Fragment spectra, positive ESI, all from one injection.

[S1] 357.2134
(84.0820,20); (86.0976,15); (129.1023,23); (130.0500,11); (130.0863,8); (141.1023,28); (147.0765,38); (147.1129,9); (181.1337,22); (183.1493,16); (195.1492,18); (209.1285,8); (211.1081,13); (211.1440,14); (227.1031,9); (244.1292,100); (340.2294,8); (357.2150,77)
Tentatively Ile-Pro-Gln, CCC(C)C(N)C(=O)N1CCCC1C(=O)NC(CCC(N)=O)C(=O)O or a related isomer (C16H28N4O5, [M+H]+). RT = 36 s.
Assigned peaks: m/z 357.2150 C16H29N4O5+ precursor; m/z 244.1292 C10H18N3O4+ loss of C6H11NO; m/z 227.1031 C10H15N2O4+ loss of C6H14N2O; m/z 211.1440 C11H19N2O2+ loss of C5H10N2O3; m/z 211.1081 C10H15N2O3+ loss of C6H14N2O2; m/z 209.1285 C11H17N2O2+ loss of C5H12N2O3; m/z 195.1492 C11H19N2O+ loss of C5H10N2O4; m/z 183.1493 C10H19N2O+ loss of C6H10N2O4; m/z 181.1337 C10H17N2O+ loss of C6H12N2O4; m/z 147.1129 C6H15N2O2+; m/z 147.0765 C5H11N2O3+; m/z 141.1023 C7H13N2O+; m/z 130.0863 C6H12NO2+; m/z 130.0500 C5H8NO3+; m/z 129.1023 C6H13N2O+
Chance of each structure for C16H28N4O5 [M+H]+: Ile-Pro-Gln, CCC(C)C(N)C(=O)N1CCCC1C(=O)NC(CCC(N)=O)C(=O)O: 26%; Leu-Pro-Gln, CC(C)CC(N)C(=O)N1CCCC1C(=O)NC(CCC(N)=O)C(=O)O: 11%; other: 63%

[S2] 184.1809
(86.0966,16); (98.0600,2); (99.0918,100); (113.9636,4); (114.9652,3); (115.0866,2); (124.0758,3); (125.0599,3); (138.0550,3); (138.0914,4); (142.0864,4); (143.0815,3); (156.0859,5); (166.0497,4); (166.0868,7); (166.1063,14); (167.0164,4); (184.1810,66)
Ion C10H22N3+, likely [M+H]+ of C10H21N3; structure open. RT = 49 s.
Assigned peaks: m/z 184.1810 C10H22N3+ precursor; m/z 99.0918 C5H11N2+ loss of C5H11N; m/z 86.0966 C5H12N+ loss of C5H10N2

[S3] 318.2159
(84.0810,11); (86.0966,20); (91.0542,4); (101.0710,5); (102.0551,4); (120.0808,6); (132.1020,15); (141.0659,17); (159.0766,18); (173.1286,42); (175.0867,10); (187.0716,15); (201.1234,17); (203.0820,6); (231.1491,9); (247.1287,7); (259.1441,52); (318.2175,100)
By mass alone: 141.0659 C6H9N2O2+, 120.0808 C8H10N+, 102.0551 C4H8NO2+, 101.0710 C4H9N2O+, 91.0542 C7H7+, 86.0966 C5H12N+, 84.0810 C5H10N+. RT = 55 s

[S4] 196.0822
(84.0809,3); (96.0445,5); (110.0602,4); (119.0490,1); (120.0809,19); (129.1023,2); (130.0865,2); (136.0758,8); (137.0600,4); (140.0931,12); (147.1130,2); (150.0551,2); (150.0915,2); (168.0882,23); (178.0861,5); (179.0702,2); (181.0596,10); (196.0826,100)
Ion C7H10N5O2+, likely [M+H]+ of C7H9N5O2; structure open. RT = 38 s.
Assigned peaks: m/z 196.0826 C7H10N5O2+ precursor; m/z 181.0596 C6H7N5O2+•; m/z 168.0882 C6H10N5O+ loss of CO; m/z 140.0931 C5H10N5+ loss of C2O2; m/z 96.0445 C5H6NO+ loss of C2H4N4O; m/z 84.0809 C5H10N+ loss of C2N4O2
Chance of each structure for C7H9N5O2 [M+H]+: Cn1c(=O)[nH]c(=N)c2[nH]c(=O)n(C)c21: 14%; Cn1c(=O)[nH]c2c([nH]c(=O)n2C)c1=N: 8%; CN(C)c1nc2[nH]c(=O)[nH]c2c(=O)[nH]1 (in silico): 5%; other: 73%

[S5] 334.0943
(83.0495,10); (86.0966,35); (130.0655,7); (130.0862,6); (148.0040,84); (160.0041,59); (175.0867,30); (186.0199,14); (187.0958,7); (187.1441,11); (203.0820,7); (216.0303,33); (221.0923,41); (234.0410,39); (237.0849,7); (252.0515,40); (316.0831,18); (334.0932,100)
Neutral losses: H2O to 316.0831. By mass alone: 130.0655 C9H8N+, 86.0966 C5H12N+, 83.0495 C5H7O+. RT = 59 s

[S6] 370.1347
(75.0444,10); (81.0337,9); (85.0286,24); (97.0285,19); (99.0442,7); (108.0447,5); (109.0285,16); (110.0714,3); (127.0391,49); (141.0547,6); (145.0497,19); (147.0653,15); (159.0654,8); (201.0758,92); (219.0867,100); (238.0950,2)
By mass alone: 85.0286 C4H5O2+, 81.0337 C5H5O+, 75.0444 C3H7O2+. RT = 44 s

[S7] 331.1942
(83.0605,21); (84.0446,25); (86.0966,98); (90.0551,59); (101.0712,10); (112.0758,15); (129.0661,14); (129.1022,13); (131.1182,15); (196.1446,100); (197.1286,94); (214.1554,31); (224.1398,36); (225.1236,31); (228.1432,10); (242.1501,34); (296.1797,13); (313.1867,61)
By mass alone: 131.1182 C6H15N2O+, 129.0661 C5H9N2O2+, 101.0712 C4H9N2O+, 90.0551 C3H8NO2+, 86.0966 C5H12N+, 84.0446 C4H6NO+, 83.0605 C4H7N2+. RT = 38 s

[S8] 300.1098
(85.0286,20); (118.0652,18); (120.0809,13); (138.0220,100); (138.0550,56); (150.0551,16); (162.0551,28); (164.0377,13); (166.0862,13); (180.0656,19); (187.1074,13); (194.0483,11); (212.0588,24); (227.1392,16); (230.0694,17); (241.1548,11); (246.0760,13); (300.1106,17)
Best ion formula, uncertain: C13H18NO7+. A better scan would help confirm this. RT = 34 s

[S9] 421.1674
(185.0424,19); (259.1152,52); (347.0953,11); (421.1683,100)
Tentatively CCCCOC1OC(CO)C(OC2OC(CO)C(O)C(O)C2O)C(O)C1O or a related isomer (C16H30O11, [M+Na]+). Another ion of the same compound would help confirm this. RT = 61 s.
Assigned peaks: m/z 421.1683 C16H30NaO11+ precursor; m/z 347.0953 C12H20NaO10+ loss of C4H10O; m/z 259.1152 C10H20NaO6+ loss of C6H10O5; m/z 185.0424 C6H10NaO5+

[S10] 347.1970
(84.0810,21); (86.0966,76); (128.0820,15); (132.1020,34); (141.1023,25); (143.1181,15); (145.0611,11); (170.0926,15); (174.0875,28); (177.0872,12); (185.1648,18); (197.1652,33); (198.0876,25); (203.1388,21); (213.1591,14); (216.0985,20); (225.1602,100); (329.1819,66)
Ion C19H27N2O4+, likely [M+H]+ of C19H26N2O4; structure open. RT = 52 s.
Assigned peaks: m/z 225.1602 C12H21N2O2+ loss of C7H6O2; m/z 213.1591 C11H21N2O2+ loss of C8H6O2; m/z 203.1388 C9H19N2O3+ loss of C10H8O; m/z 197.1652 C11H21N2O+ loss of C8H6O3; m/z 185.1648 C10H21N2O+ loss of C9H6O3; m/z 177.0872 C6H13N2O4+ loss of C13H14; m/z 145.0611 C5H9N2O3+; m/z 143.1181 C7H15N2O+; m/z 141.1023 C7H13N2O+; m/z 132.1020 C6H14NO2+; m/z 86.0966 C5H12N+; m/z 84.0810 C5H10N+

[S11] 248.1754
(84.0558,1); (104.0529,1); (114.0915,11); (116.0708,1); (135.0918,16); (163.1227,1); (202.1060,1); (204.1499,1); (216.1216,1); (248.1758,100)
Best ion formula, uncertain: C14H22N3O+. RT = 37 s.
Assigned peaks: m/z 248.1758 C14H22N3O+ precursor; m/z 163.1227 C10H15N2+ loss of C4H7NO; m/z 135.0918 C8H11N2+ loss of C6H11NO; m/z 114.0915 C6H12NO+ loss of C8H10N2; m/z 84.0558 C3H6N3+ loss of C11H16O

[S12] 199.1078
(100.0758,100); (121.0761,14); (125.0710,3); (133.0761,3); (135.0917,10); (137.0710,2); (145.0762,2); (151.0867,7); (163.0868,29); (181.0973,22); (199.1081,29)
Ion C9H15N2O3+, likely [M+H]+ of C9H14N2O3; structure open. A better scan would help confirm this. RT = 33 s.
Assigned peaks: m/z 199.1081 C9H15N2O3+ precursor; m/z 181.0973 C9H13N2O2+ loss of H2O; m/z 163.0868 C9H11N2O+ loss of 2 H2O; m/z 151.0867 C8H11N2O+ loss of CH4O2; m/z 135.0917 C8H11N2+ loss of CH2O2 + H2O; m/z 121.0761 C7H9N2+ loss of C2H6O3; m/z 100.0758 C5H10NO+ loss of C4H5NO2
Chance of each structure for C9H14N2O3 [M+H]+: 2-Methyl-3-(2',3',4'-trihydroxybutyl)pyrazine, Cc1nccnc1CC(O)C(O)CO: 24%; 4-(6-methylpyrazin-2-yl)butane-1,2,3-triol, Cc1cncc(CC(O)C(O)CO)n1: 19%; other: 57%

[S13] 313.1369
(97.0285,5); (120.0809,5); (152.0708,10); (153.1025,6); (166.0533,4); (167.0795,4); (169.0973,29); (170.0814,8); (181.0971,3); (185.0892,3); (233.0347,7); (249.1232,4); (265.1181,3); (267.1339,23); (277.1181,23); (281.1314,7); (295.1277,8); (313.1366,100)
Best ion formula, uncertain: C12H22N2NaO6+. Another ion of the same compound would help confirm this. RT = 31 s.
Assigned peaks: m/z 313.1366 C12H22N2NaO6+ precursor; m/z 295.1277 C12H20N2NaO5+ loss of H2O; m/z 185.0892 C6H14N2NaO3+ loss of C6H8O3; m/z 181.0971 C9H13N2O2+ loss of C3H9NaO4; m/z 170.0814 C8H12NO3+ loss of C4H10NNaO3; m/z 169.0973 C8H13N2O2+ loss of C4H9NaO4; m/z 167.0795 C6H12N2NaO2+ loss of C6H10O4; m/z 153.1025 C8H13N2O+ loss of C4H9NaO5; m/z 152.0708 C8H10NO2+ loss of C4H12NNaO4; m/z 120.0809 C8H10N+ loss of C4H12NNaO6; m/z 97.0285 C5H5O2+

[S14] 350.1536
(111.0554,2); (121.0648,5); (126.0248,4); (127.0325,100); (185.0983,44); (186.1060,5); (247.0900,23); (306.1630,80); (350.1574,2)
Neutral losses: CO2 to 306.1630. Formula candidates: C17H24N3O3S+, score 0.74. If right, neutral C17H23N3O3S, [M+H]+. Assuming C17H24N3O3S+: main product ions: 306.1630 C16H24N3OS+, 247.0900 C13H15N2OS+, 186.1060 C8H16N3S+, 127.0325 C5H7N2S+, 121.0648 C8H9O+. RT = 34 s

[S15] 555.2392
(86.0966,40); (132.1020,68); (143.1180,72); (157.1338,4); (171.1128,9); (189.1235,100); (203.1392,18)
By mass alone: 86.0966 C5H12N+. Formula candidates: C22H39N2O14+, score 0.46. RT = 40 s

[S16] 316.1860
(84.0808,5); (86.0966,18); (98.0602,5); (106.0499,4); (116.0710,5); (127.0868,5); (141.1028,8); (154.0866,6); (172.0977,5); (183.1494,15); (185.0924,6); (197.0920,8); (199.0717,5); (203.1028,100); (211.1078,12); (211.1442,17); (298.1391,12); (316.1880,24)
Tentatively Ile-Pro-Ser, CCC(C)C(N)C(=O)N1CCCC1C(=O)NC(CO)C(=O)O or a related isomer (C14H25N3O5, [M+H]+). RT = 43 s.
Assigned peaks: m/z 316.1880 C14H26N3O5+ precursor; m/z 211.1442 C11H19N2O2+ loss of C3H7NO3; m/z 211.1078 C10H15N2O3+ loss of C4H11NO2; m/z 203.1028 C8H15N2O4+ loss of C6H11NO; m/z 199.0717 C8H11N2O4+ loss of C6H15NO; m/z 197.0920 C9H13N2O3+ loss of C5H13NO2; m/z 185.0924 C8H13N2O3+ loss of C6H13NO2; m/z 183.1494 C10H19N2O+ loss of C4H7NO4; m/z 172.0977 C8H14NO3+ loss of C6H12N2O2; m/z 154.0866 C8H12NO2+ loss of C6H14N2O3; m/z 141.1028 C7H13N2O+ loss of C7H13NO4; m/z 127.0868 C6H11N2O+ loss of C8H15NO4; m/z 116.0710 C5H10NO2+; m/z 106.0499 C3H8NO3+; m/z 98.0602 C5H8NO+; m/z 86.0966 C5H12N+; m/z 84.0808 C5H10N+
Chance of each structure for C14H25N3O5 [M+H]+: Ile-Pro-Ser, CCC(C)C(N)C(=O)N1CCCC1C(=O)NC(CO)C(=O)O: 25%; Leu-Pro-Ser, CC(C)CC(N)C(=O)N1CCCC1C(=O)NC(CO)C(=O)O: 20%; other: 55%

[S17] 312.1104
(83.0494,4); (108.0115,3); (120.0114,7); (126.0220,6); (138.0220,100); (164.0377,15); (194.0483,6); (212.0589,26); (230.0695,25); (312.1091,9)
Best ion formula, uncertain: C11H22NO7S+. RT = 62 s.
Assigned peaks: m/z 312.1091 C11H22NO7S+ precursor; m/z 230.0695 C6H16NO6S+ loss of C5H6O; m/z 212.0589 C6H14NO5S+ loss of C5H8O2; m/z 194.0483 C6H12NO4S+ loss of C5H10O3; m/z 164.0377 C5H10NO3S+ loss of C6H12O4; m/z 138.0220 C3H8NO3S+ loss of C8H14O4; m/z 126.0220 C2H8NO3S+ loss of C9H14O4; m/z 120.0114 C3H6NO2S+ loss of C8H16O5; m/z 83.0494 C5H7O+

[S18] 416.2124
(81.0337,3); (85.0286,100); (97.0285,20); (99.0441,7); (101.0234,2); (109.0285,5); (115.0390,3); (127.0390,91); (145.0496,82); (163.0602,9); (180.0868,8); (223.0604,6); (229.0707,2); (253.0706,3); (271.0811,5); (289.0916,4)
Tentatively CCCCOC1OC(CO)C(OC2OC(CO)C(O)C(O)C2O)C(O)C1O or a related isomer (C16H30O11, [M+NH4]+). RT = 61 s.
Assigned peaks: m/z 223.0604 C11H11O5+ loss of C5H23NO6; m/z 180.0868 C6H14NO5+; m/z 163.0602 C6H11O5+; m/z 145.0496 C6H9O4+; m/z 127.0390 C6H7O3+; m/z 109.0285 C6H5O2+; m/z 99.0441 C5H7O2+; m/z 97.0285 C5H5O2+; m/z 85.0286 C4H5O2+
Chance of each structure for C16H30O11 [M+NH4]+: CCCCOC1OC(CO)C(OC2OC(CO)C(O)C(O)C2O)C(O)C1O: 34%; other: 66%

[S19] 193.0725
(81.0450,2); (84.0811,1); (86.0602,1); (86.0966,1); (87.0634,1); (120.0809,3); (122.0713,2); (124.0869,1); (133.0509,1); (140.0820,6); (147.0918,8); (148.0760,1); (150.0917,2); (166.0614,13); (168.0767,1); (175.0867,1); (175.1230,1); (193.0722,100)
Composition C8H9N4O2+; not identified further. RT = 53 s

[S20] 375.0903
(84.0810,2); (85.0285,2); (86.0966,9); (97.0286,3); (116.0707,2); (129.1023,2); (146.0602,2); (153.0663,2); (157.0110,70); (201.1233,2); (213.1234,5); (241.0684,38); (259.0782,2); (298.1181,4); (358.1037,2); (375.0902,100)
By mass alone: 86.0966 C5H12N+. RT = 38 s

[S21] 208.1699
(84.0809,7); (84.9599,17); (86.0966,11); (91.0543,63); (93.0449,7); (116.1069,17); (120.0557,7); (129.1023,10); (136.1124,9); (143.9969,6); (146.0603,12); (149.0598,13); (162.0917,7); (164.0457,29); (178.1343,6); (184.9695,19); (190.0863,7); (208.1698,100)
Best ion formula, uncertain: C13H22NO+. RT = 53 s

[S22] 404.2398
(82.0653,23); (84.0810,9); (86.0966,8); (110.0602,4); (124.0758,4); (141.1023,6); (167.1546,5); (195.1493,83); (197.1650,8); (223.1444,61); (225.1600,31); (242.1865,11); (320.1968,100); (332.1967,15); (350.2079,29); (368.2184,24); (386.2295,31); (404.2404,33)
Ion C18H34N3O7+, likely [M+H]+ of C18H33N3O7; structure open. RT = 35 s.
Assigned peaks: m/z 404.2404 C18H34N3O7+ precursor; m/z 386.2295 C18H32N3O6+ loss of H2O; m/z 368.2184 C18H30N3O5+ loss of 2 H2O; m/z 350.2079 C18H28N3O4+ loss of 3 H2O; m/z 332.1967 C18H26N3O3+ loss of H8O4; m/z 320.1968 C17H26N3O3+ loss of CH8O4; m/z 242.1865 C12H24N3O2+ loss of C6H10O5; m/z 225.1600 C12H21N2O2+ loss of C6H13NO5; m/z 223.1444 C12H19N2O2+ loss of C6H15NO5; m/z 197.1650 C11H21N2O+; m/z 195.1493 C11H19N2O+; m/z 167.1546 C10H19N2+; m/z 141.1023 C7H13N2O+; m/z 124.0758 C7H10NO+; m/z 86.0966 C5H12N+; m/z 84.0810 C5H10N+; m/z 82.0653 C5H8N+

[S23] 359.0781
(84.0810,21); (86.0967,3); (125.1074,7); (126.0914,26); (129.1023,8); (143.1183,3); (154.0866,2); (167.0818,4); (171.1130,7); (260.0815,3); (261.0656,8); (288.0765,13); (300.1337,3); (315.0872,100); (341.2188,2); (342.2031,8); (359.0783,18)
Neutral losses: CO2 to 315.0872. By mass alone: 125.1074 C7H13N2+, 84.0810 C5H10N+. RT = 43 s

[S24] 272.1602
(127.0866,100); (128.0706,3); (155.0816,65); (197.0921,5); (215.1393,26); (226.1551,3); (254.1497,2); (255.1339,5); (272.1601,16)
Tentatively Gly-Pro-Val, CC(C)C(NC(=O)C1CCCN1C(=O)CN)C(=O)O or a related isomer (C12H21N3O4, [M+H]+). Class: Polypeptides. RT = 32 s.
Assigned peaks: m/z 272.1601 C12H22N3O4+ precursor; m/z 255.1339 C12H19N2O4+ loss of NH3; m/z 215.1393 C10H19N2O3+ loss of C2H3NO; m/z 197.0921 C9H13N2O3+ loss of C3H9NO; m/z 155.0816 C7H11N2O2+ loss of C5H11NO2; m/z 127.0866 C6H11N2O+ loss of C6H11NO3
Chance of each structure for C12H21N3O4 [M+H]+: Gly-Pro-Val, CC(C)C(NC(=O)C1CCCN1C(=O)CN)C(=O)O: 64%; other: 36%

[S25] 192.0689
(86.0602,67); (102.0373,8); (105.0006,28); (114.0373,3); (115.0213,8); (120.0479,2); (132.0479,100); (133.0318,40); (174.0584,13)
[M+H]+ of C7H13NO3S, probably 3-(2-acetamidoethylsulfanyl)propanoic acid, CC(=O)NCCSCCC(=O)O. Class: Carboxylic acids and derivatives. RT = 47 s.
Assigned peaks: m/z 174.0584 C7H12NO2S+ loss of H2O; m/z 133.0318 C5H9O2S+ loss of C2H5NO; m/z 132.0479 C5H10NOS+ loss of C2H4O2; m/z 115.0213 C5H7OS+ loss of C2H7NO2; m/z 105.0006 C3H5O2S+ loss of C4H9NO; m/z 102.0373 C4H8NS+ loss of C3H6O3; m/z 86.0602 C4H8NO+ loss of C3H6O2S
Chance of each structure for C7H13NO3S [M+H]+: 3-(2-acetamidoethylsulfanyl)propanoic acid, CC(=O)NCCSCCC(=O)O: 73%; other: 27%

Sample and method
Source: Amycolatopsis
MS platform: Q-Exactive
Study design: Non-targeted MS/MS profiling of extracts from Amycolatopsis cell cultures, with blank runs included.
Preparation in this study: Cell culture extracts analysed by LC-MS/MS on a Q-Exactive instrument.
Sample metadata: method: Q-Exactive LC-MS/MS; material: cell culture extract
Title: Amycolatopsis Extracts
Keywords: Amycolatopsis, LC-MS/MS, extracts
MassIVE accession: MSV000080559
